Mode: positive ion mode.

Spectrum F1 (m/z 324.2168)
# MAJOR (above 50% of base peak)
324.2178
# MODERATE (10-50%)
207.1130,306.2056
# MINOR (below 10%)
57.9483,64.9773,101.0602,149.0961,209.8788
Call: Tentative composition C18H30NO4+. This scan alone may not settle the call. tR 122 s.
Ranked candidates for C18H29NO4 [M+H]+: CCC(O)c1ccc(OCC(O)CN2CCCCC2)c(OC)c1 (0.17); none of these (0.83)
Assigned peaks: 101.0602: C5H9O2+; 149.0961: C10H13O+ loss of C8H17NO3; 306.2056: C18H28NO3+ loss of H2O; 324.2178: C18H30NO4+ (precursor)

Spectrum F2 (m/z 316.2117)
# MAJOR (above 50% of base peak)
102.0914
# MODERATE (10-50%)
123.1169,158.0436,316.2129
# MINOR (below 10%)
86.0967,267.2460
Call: Tentative composition C16H30NO5+. This scan alone may not settle the call. tR 124 s.
Assigned peaks: 86.0967: C5H12N+; 102.0914: C5H12NO+; 123.1169: C9H15+ loss of C7H15NO5; 316.2129: C16H30NO5+ (precursor)

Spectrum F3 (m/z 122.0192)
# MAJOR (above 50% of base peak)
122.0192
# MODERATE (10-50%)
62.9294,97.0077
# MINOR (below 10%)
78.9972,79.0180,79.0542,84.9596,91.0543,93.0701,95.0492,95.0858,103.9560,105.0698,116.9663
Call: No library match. No confident formula. tR 128 s.

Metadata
Organism: Rattus
Instrument: Q Exactive
Preparation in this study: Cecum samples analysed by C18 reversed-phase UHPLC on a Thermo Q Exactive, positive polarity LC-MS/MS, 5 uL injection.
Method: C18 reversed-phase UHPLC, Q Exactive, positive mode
Material: cecum
Data set: SEED - Rat Cecum
Tags: SEED, CMI, rat, cecum
